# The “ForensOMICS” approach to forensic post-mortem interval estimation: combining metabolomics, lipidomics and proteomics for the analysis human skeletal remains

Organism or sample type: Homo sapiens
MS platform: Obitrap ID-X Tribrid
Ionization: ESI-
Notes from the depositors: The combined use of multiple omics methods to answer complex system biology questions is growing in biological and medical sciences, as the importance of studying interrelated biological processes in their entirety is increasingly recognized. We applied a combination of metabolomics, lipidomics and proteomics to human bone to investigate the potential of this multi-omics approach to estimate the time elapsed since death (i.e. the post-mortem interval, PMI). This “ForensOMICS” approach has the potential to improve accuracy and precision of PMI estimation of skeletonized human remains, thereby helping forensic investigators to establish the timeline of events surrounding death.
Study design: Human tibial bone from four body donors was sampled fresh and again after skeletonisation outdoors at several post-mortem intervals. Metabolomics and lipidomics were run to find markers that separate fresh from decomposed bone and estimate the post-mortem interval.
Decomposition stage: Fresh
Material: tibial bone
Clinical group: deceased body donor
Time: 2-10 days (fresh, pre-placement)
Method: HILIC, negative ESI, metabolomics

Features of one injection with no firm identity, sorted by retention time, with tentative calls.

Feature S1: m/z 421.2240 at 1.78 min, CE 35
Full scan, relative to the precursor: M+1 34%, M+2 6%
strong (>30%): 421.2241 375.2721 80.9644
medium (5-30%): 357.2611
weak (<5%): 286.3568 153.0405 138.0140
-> C20H37O7S-; most likely C20H38O7S as [M-H]-. No structure assigned. (p = 0.87).
Chance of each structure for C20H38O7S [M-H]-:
  Docusate, CCCCC(CC)COC(=O)CC(C(=O)OCC(CC)CCCC)S(=O)(=O)O: 0.26
  1,4-dioctoxy-1,4-dioxobutane-2-sulfonic acid, CCCCCCCCOC(=O)CC(C(=O)OCCCCCCCC)S(=O)(=O)O: 0.10
  2,3-bis(2-ethylhexyl)-2-sulfobutanedioic acid, CCCCC(CC)CC(C(=O)O)C(CC(CC)CCCC)(C(=O)O)S(=O)(=O)O: 0.08
  not listed: 0.56
Fragment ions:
  80.9644 = HO3S-
  357.2611 = C20H37O5- (O2S lost)
  421.2241 = precursor

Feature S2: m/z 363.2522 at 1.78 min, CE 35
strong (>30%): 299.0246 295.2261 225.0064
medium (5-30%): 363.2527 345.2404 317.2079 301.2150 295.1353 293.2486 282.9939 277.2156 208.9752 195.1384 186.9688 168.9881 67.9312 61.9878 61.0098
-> No formula scored well. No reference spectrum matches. The spectrum may be mixed.

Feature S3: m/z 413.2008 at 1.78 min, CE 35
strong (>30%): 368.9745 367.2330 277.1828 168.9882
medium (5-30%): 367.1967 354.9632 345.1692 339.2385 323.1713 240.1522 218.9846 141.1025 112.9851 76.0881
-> No formula scored well. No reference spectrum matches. The spectrum may be mixed.

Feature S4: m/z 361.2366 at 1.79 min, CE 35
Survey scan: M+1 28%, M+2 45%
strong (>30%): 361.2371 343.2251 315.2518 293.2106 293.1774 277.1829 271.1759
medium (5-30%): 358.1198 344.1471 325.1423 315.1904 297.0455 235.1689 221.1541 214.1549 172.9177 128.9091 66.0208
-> Ion formula C22H33O4-; adduct and structure open. This scan alone may not settle the call.

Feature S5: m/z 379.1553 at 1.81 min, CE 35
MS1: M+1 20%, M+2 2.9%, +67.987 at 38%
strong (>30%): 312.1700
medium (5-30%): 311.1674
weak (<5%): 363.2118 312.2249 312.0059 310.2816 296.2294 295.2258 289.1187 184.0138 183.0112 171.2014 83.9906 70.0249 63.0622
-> No formula scored well. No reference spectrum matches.

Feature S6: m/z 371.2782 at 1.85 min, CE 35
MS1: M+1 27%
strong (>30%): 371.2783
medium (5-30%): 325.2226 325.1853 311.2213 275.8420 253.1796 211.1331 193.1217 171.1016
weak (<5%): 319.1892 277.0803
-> Ion formula probably C21H39O5-. This scan alone may not settle the call.

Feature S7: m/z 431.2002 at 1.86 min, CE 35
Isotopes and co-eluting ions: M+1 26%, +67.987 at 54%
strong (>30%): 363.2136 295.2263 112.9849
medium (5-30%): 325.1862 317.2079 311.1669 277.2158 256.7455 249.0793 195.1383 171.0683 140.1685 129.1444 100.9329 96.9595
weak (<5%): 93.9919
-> Reads as magnesium adduct ion (MgC15H36N2O8Cl-). (p = 0.53)

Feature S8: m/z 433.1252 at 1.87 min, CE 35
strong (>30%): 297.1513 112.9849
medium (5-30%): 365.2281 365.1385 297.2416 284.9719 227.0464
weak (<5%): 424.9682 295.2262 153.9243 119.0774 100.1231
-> Formula candidates: C21H25N2O4S2-, score 0.12. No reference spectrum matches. The spectrum may be mixed.
